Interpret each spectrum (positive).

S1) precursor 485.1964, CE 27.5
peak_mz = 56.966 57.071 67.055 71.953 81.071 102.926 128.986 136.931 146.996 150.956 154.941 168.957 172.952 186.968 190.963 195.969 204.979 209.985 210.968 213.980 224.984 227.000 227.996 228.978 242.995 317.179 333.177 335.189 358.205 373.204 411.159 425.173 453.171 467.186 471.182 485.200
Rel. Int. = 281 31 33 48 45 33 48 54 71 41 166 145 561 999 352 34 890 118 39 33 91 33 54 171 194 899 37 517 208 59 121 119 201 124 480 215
Neutral losses: H2O to 467.186, CH4O to 453.171.

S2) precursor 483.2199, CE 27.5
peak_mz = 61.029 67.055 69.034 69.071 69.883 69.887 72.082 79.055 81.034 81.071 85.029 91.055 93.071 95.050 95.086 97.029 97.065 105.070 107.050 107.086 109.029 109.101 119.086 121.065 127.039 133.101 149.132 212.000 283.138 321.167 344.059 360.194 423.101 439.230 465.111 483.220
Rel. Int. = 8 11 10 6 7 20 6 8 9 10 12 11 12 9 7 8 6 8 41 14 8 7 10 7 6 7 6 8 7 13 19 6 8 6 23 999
Low-mass fragments fit 149.132 C11H17+, 133.101 C10H13+, 127.039 C6H7O3+, 121.065 C8H9O+, 119.086 C9H11+, 109.101 C8H13+, 109.029 C6H5O2+, 107.086 C8H11+, 107.050 C7H7O+, 105.070 C8H9+, 97.065 C6H9O+, 97.029 C5H5O2+, 95.086 C7H11+, 95.050 C6H7O+, 93.071 C7H9+, 91.055 C7H7+, 85.029 C4H5O2+, 81.034 C5H5O+, 79.055 C6H7+, 69.071 C5H9+, 69.034 C4H5O+, 67.055 C5H7+, 61.029 C2H5O2+. Possible markers: 91.055 (benzyl or tropylium).

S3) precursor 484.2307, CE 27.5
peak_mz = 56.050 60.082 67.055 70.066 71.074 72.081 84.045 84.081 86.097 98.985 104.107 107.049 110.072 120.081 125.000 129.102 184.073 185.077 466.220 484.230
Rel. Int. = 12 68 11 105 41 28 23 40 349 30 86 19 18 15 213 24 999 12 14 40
ion = - [C3H10N+] - [C4H8N+] - - - [C5H10N+] [C5H12N+] - [C5H14NO+] - - - [C2H6O4P+] - [C5H15NO4P+] - - [precursor]
Likely formula C20H38NO10P ([M+H]+, ion C20H39NO10P+). Likely class: Glycerophospholipids.
Structure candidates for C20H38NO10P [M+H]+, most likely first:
0.04 CCCCCC(=O)OCC(COP(=O)([O-])OCC[N+](C)(C)C)OC(=O)CCCCC(=O)O (in silico)
0.04 CCCCCCC(=O)OCC(COP(=O)([O-])OCC[N+](C)(C)C)OC(=O)CCCC(=O)O (in silico)
0.03 CCCCCC(=O)OC(COC(=O)CCCCC(=O)O)COP(=O)([O-])OCC[N+](C)(C)C (in silico)
0.89 not listed

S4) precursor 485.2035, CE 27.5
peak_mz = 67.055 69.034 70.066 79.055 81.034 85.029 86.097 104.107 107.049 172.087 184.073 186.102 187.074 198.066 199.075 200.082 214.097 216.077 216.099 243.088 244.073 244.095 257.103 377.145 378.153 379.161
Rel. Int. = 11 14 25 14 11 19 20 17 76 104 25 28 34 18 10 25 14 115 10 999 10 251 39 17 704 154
Low-mass fragments fit 172.087 C10H10N3+, 107.049 C7H7O+.

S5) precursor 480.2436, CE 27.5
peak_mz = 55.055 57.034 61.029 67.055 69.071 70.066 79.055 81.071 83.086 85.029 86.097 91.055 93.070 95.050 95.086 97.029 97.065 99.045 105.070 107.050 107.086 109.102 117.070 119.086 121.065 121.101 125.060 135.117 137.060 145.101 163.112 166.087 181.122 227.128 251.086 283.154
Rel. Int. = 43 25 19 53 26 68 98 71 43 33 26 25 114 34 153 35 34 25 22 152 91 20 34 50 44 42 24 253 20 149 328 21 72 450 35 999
ion = [C4H7+] - - [C5H7+] - - [C6H7+] [C6H9+] [C6H11+] - - - [C7H9+] - [C7H11+] - - - - [C7H7O+] [C8H11+] - - [C9H11+] [C8H9O+] [C9H13+] - [C10H15+] - [C11H13+] [C11H15O+] - [C11H17O2+] [C12H19O4+] - -
Likely formula C21H34O11 ([M+NH4]+, ion C21H38NO11+).

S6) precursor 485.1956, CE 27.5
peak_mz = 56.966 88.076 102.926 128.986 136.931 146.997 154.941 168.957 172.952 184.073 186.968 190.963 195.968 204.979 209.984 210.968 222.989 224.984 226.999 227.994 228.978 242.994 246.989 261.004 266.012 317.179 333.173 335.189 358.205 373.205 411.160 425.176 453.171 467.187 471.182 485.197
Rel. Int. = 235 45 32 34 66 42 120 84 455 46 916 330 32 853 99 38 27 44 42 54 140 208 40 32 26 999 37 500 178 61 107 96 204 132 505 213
Neutral losses: H2O to 467.187, CH4O to 453.171.

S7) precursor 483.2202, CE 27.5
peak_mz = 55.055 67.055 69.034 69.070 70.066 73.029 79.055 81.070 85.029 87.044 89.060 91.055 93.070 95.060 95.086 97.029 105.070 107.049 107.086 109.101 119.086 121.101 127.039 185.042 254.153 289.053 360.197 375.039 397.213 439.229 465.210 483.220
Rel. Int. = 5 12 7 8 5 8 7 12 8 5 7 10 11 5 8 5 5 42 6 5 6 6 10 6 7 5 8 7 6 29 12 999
Low-mass fragments fit 127.039 C6H7O3+, 121.101 C9H13+, 119.086 C9H11+, 109.101 C8H13+, 107.086 C8H11+, 107.049 C7H7O+, 105.070 C8H9+, 97.029 C5H5O2+, 95.086 C7H11+, 95.060 C5H7N2+, 93.070 C7H9+, 91.055 C7H7+, 89.060 C4H9O2+, 87.044 C4H7O2+, 85.029 C4H5O2+, 81.070 C6H9+, 79.055 C6H7+, 73.029 C3H5O2+, 69.070 C5H9+, 67.055 C5H7+. Possible markers: 91.055 (benzyl or tropylium), 89.060 (polyethylene glycol unit).

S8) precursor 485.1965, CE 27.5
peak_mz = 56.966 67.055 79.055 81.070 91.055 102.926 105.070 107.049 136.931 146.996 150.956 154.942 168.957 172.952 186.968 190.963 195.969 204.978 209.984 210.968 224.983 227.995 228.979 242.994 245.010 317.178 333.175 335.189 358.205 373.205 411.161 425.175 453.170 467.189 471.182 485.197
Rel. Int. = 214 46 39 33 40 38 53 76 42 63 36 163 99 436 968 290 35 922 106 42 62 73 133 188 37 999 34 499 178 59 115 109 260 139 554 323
Low-mass fragments fit 107.049 C7H7O+, 105.070 C8H9+.

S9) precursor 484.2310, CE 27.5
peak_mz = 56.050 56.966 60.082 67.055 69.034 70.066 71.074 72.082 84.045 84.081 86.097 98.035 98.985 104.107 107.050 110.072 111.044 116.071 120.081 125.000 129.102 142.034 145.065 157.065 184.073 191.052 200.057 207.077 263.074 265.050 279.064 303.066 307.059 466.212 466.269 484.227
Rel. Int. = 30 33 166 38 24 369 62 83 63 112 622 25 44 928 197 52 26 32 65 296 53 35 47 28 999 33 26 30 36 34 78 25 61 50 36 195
ion = - - [C3H10N+] - - [C4H8N+] - [C4H10N+] [C4H6NO+] [C5H10N+] [C5H12N+] - [H4O4P+] [C5H14NO+] [C7H7O+] - - - [C8H10N+] [C2H6O4P+] - - [C10H9O+] - [C5H15NO4P+] - - - - - [C10H16O7P+] - - - - [precursor]
Tentatively the lipid PC 12:1;O2 (C20H38NO10P, [M+H]+).

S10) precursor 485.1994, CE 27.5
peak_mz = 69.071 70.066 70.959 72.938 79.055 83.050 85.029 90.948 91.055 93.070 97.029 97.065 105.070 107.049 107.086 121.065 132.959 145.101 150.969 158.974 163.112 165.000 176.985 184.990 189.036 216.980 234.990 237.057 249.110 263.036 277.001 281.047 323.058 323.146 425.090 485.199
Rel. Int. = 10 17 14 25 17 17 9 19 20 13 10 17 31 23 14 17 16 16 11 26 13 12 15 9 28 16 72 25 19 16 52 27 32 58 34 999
Low-mass fragments fit 163.112 C11H15O+, 145.101 C11H13+, 121.065 C8H9O+, 107.086 C8H11+, 107.049 C7H7O+, 105.070 C8H9+, 97.065 C6H9O+, 97.029 C5H5O2+, 93.070 C7H9+, 91.055 C7H7+, 85.029 C4H5O2+, 83.050 C5H7O+, 79.055 C6H7+. Possible markers: 91.055 (benzyl or tropylium).

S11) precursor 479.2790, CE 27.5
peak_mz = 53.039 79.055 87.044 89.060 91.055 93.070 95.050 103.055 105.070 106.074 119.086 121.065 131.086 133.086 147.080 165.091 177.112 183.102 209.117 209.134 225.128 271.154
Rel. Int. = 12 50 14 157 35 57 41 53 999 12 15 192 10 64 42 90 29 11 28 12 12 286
ion = - [C6H7+] - - - [C7H9+] [C6H7O+] [C8H7+] [C8H9+] - - [C8H9O+] - - [C10H11O+] [C10H13O2+] - - - - - [C14H23O5+]
Tentative composition C30H39O5+.

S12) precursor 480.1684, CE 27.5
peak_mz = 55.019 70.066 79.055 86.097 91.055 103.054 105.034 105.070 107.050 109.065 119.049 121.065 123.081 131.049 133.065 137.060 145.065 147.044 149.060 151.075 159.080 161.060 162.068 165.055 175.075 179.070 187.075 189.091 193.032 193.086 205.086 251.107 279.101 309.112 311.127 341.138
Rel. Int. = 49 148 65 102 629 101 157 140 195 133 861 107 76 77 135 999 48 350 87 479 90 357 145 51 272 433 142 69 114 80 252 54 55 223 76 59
ion = [C3H3O+] [C4H8N+] [C6H7+] [C5H12N+] [C7H7+] [C8H7+] [C7H5O+] [C8H9+] [C7H7O+] [C7H9O+] [C8H7O+] [C8H9O+] [C8H11O+] [C9H7O+] [C9H9O+] [C8H9O2+] [C10H9O+] [C9H7O2+] [C9H9O2+] [C9H11O2+] [C11H11O+] [C10H9O2+] [C10H10O2+•] [C9H9O3+] [C11H11O2+] [C10H11O3+] [C12H11O2+] [C12H13O2+] [C10H9O2S+] [C11H13O3+] [C12H13O3+] [C17H15O2+] - - - -
Likely formula C23H29NO8S ([M+H]+, ion C23H30NO8S+).
Structure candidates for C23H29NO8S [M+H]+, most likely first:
0.16 COc1cc(C(SCC(N)C(=O)O)C(CO)Oc2ccc(C=CCO)cc2OC)ccc1O (in silico)
0.84 not listed

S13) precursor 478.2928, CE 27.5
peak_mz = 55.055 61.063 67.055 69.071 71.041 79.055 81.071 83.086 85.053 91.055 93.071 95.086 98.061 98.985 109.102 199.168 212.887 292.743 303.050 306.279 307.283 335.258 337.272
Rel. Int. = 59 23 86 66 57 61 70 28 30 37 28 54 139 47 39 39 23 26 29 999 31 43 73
ion = [C4H7+] - [C5H7+] [C5H9+] - [C6H7+] [C6H9+] - - - - [C7H11+] [C5H8NO+] [H4O4P+] - - - - - [C20H36NO+] - [C21H35O3+] -
Likely GP-NAE 18:2, CCCCCC=CCC=CCCCCCCCC(=O)NCCOP(=O)(O)OCC(O)CO or a close isomer (C23H44NO7P, [M+H]+). Likely class: Glycerophospholipids.
Structure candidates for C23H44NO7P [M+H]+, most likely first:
0.72 GP-NAE 18:2, CCCCCC=CCC=CCCCCCCCC(=O)NCCOP(=O)(O)OCC(O)CO
0.28 not listed

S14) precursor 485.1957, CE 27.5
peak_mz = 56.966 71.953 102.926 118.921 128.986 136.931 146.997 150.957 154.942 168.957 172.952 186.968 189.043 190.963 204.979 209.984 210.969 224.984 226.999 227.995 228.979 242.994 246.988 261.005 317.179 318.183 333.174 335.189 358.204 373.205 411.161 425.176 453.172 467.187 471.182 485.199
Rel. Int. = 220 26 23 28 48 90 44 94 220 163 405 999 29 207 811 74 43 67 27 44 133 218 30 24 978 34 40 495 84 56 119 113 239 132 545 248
Neutral losses: H2O to 467.187, CH4O to 453.172, C2H4O2 to 425.176.

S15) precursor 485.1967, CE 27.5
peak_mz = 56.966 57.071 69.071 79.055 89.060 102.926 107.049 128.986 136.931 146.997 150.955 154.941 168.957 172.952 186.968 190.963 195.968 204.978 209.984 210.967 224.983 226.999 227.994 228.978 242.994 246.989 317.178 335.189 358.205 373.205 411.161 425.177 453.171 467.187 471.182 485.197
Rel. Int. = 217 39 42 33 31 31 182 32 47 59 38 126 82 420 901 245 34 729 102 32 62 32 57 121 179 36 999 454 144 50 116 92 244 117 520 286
Neutral losses: H2O to 467.187. Low-mass fragments fit 107.049 C7H7O+.

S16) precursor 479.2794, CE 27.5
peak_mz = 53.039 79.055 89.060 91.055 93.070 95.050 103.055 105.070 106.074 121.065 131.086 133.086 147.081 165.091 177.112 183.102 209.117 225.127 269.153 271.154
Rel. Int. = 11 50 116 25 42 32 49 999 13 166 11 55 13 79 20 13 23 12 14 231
ion = - [C6H7+] - - [C7H9+] - [C8H7+] [C8H9+] - [C8H9O+] - - - [C10H13O2+] - - - - - [C14H23O5+]
Tentative composition C30H39O5+.

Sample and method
Species named by the depositors: Cucurbita moschata
MS platform: Q Exactive
Data set: Reference metabolome of Cucurbita moschata, several tissues, redundant spectra removed
